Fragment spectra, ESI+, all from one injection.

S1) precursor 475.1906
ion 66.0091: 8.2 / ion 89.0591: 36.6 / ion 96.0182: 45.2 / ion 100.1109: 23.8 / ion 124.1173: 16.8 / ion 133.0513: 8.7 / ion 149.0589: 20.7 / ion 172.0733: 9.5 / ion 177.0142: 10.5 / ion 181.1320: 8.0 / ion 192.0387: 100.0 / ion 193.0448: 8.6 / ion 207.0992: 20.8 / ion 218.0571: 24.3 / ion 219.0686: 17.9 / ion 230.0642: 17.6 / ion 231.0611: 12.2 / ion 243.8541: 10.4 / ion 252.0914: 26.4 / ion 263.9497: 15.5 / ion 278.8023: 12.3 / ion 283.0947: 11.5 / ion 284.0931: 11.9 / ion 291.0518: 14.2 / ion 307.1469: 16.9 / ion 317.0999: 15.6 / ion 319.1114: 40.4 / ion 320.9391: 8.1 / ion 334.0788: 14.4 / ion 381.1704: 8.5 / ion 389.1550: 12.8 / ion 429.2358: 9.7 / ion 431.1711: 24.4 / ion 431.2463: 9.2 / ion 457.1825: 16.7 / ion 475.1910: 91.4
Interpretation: Precursor loses H2O to 457.1825. Low-mass fragments fit 100.1109 C6H14N+, 89.0591 C4H9O2+. Often a marker: 89.0591 (polyethylene glycol unit); isomers are possible. Formula: undetermined. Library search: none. Retention 0.4 min.

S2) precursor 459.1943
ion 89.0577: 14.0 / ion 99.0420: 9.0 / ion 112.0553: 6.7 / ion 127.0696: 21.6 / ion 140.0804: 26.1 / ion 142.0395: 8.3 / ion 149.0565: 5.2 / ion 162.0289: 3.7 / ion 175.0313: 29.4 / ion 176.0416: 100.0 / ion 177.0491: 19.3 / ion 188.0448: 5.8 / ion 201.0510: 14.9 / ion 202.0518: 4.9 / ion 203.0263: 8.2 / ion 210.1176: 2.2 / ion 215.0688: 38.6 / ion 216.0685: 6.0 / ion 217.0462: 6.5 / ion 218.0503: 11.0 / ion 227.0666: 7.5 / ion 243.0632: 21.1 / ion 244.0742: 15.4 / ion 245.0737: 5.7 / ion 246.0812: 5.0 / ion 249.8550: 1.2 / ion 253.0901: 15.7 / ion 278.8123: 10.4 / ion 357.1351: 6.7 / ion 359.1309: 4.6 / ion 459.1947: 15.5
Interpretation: Composition C23H32NaO8+; not identified further. This scan alone may not settle the call. Some main peaks are unassigned, so the spectrum may be mixed. Retention 2.0 min.

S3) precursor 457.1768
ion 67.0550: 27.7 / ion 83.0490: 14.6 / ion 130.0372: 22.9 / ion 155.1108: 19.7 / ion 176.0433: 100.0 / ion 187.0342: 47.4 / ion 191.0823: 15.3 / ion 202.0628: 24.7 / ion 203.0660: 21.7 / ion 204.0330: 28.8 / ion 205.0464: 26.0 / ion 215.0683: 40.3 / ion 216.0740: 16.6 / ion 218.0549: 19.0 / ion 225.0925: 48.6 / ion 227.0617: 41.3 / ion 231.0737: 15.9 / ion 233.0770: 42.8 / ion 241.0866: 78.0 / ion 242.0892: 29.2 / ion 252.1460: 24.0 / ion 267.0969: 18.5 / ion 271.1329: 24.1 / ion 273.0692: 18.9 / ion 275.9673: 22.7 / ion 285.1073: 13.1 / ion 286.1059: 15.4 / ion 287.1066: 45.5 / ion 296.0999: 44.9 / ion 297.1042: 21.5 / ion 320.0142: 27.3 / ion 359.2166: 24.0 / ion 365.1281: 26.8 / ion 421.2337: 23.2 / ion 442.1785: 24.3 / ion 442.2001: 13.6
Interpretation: Low-mass fragments fit 67.0550 C5H7+. Formula: undetermined. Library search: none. Retention 2.5 min.

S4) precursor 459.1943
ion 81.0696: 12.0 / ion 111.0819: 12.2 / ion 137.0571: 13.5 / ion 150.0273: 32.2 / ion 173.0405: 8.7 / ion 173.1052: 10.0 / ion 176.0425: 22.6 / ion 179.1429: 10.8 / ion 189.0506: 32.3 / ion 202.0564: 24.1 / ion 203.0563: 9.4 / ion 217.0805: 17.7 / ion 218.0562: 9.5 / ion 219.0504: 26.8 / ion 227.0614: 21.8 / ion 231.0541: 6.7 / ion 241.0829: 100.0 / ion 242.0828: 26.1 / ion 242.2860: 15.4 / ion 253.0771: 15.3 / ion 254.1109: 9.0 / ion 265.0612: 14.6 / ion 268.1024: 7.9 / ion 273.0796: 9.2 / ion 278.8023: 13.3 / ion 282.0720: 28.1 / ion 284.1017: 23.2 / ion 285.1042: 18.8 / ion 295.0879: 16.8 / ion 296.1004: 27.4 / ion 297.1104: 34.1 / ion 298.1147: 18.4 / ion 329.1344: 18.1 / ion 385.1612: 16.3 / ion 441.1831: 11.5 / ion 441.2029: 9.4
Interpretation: Precursor loses H2O to 441.1831. Low-mass fragments fit 111.0819 C7H11O+. Ranked ion formulas (unconfirmed): C20H31N2O10+ (96% of fragment height). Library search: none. Retention 2.5 min.

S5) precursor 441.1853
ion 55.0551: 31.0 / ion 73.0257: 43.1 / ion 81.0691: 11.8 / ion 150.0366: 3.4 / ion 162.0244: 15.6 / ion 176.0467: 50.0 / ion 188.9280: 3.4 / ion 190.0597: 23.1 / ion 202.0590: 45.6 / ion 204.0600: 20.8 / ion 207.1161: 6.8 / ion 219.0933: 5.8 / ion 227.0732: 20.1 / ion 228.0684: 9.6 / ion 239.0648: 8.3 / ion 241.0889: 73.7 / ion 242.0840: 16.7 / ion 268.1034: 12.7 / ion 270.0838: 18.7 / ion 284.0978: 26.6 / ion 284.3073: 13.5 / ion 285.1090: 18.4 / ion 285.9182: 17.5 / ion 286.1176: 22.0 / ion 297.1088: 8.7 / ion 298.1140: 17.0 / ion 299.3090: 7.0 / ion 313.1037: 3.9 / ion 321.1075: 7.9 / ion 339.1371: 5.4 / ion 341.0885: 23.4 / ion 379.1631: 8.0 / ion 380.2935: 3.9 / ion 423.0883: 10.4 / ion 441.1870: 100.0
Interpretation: Low-mass fragments fit 55.0551 C4H7+. Formula: undetermined. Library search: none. Retention 2.6 min.

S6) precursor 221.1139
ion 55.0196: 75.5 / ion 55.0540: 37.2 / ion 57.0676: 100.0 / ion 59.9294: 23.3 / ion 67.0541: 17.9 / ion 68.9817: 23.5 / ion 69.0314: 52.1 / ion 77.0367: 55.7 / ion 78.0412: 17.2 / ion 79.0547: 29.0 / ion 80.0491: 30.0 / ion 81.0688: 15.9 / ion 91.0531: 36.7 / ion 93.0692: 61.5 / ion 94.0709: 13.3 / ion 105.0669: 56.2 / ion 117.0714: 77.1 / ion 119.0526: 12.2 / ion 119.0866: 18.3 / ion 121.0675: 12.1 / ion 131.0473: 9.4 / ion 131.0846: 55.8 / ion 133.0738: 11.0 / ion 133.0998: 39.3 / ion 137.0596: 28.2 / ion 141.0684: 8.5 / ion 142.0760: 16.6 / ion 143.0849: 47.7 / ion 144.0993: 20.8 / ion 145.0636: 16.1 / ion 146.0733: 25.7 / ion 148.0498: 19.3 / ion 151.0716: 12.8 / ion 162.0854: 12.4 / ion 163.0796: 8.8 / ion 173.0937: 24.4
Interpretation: Tentative composition C13H17O3+. This scan alone may not settle the call. Estimated probability 0.89. Retention 3.9 min.
Peak formulas, by exact mass: m/z 55.0196 C3H3O+; m/z 55.0540 C4H7+; m/z 67.0541 C5H7+; m/z 69.0314 C4H5O+; m/z 77.0367 C6H5+; m/z 79.0547 C6H7+; m/z 81.0688 C6H9+; m/z 91.0531 C7H7+; m/z 93.0692 C7H9+; m/z 119.0866 C9H11+; m/z 131.0473 C9H7O+ (C4H10O2 lost); m/z 131.0846 C10H11+ (C3H6O3 lost); m/z 133.0998 C10H13+ (C3H4O3 lost); m/z 137.0596 C8H9O2+ (C5H8O lost); m/z 141.0684 C11H9+ (C2H8O3 lost); m/z 143.0849 C11H11+ (C2H6O3 lost); m/z 145.0636 C10H9O+ (C3H8O2 lost); m/z 173.0937 C12H13O+ (CH4O2 lost)

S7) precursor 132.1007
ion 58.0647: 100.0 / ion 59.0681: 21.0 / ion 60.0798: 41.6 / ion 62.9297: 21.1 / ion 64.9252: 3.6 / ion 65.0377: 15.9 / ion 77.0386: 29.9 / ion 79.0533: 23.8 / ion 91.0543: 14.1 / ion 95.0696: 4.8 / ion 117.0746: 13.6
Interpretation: Composition C6H14NO2+; not identified further. This scan alone may not settle the call. Estimated probability 0.98. Retention 6.3 min.
Peak formulas, by exact mass: m/z 58.0647 C3H8N+ (C3H6O2 lost); m/z 60.0798 C3H10N+ (C3H4O2 lost); m/z 65.0377 C5H5+ (CH9NO2 lost); m/z 79.0533 C6H7+ (2 H2O + NH3 lost)
Ranked candidates: Alanine betaine, CC(C(=O)[O-])[N+](C)(C)C as [M+H]+ (0.30); (2-methoxy-2-oxoethyl)-trimethylazanium, COC(=O)C[N+](C)(C)C as [M]+ (0.06); Beta-alanine betaine, C[N+](C)(C)CCC(=O)[O-] as [M+H]+ (0.04); (3-hydroxy-2-oxopropyl)-trimethylazanium, C[N+](C)(C)CC(=O)CO as [M]+ (0.03); not listed (0.57)

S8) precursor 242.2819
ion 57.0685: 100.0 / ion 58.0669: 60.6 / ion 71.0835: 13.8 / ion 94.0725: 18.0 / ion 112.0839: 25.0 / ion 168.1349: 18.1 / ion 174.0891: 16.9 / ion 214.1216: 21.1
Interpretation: Composition C16H36N+; not identified further. This scan alone may not settle the call. Some main peaks are unassigned, so the spectrum may be mixed. Retention 7.2 min.

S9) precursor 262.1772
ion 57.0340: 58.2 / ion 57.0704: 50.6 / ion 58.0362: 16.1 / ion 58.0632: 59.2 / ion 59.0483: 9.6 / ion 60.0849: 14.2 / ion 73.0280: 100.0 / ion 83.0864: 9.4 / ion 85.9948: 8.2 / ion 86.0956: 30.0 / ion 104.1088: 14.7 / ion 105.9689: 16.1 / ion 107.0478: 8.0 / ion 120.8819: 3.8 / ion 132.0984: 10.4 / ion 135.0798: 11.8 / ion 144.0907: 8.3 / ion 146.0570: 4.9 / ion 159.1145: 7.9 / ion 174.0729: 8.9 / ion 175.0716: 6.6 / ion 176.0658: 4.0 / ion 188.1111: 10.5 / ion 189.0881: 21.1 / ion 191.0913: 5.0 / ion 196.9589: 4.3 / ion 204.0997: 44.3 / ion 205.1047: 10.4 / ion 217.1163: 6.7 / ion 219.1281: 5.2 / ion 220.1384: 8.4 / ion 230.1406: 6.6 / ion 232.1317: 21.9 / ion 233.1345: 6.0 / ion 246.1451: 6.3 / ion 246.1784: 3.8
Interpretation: Low-mass fragments fit 86.0956 C5H12N+, 83.0864 C6H11+, 73.0280 C3H5O2+, 59.0483 C3H7O+, 58.0632 C3H8N+, 57.0704 C4H9+, 57.0340 C3H5O+. Often a marker: 86.0956 (leucine or isoleucine immonium); isomers are possible. Ranked ion formulas (unconfirmed): C16H24NO2+ (67% of fragment height). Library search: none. Retention 7.5 min.

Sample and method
The study covers: Scopulariopsis sp, Beauveria sp.
Instrument: 6545 Quadrupole Time-of-Flight
Study design: Extracts of many fungi co-isolated from a mullet fish gut were compared by GNPS molecular networking to find producers of scopularide lipodepsipeptides. The runs are extracts of different fungal isolates, with no replicated comparison groups.
Preparation in this study: Fungal cultures on agar, extracted with ethyl acetate, analysed by LC-MS/MS on a 6545 Q-TOF (positive mode) for GNPS networking.
Material: fungal culture extract
Strain: CMB-F169
Extract: ethyl acetate
Title: FISH LIBRARY Lipodepsipeptides
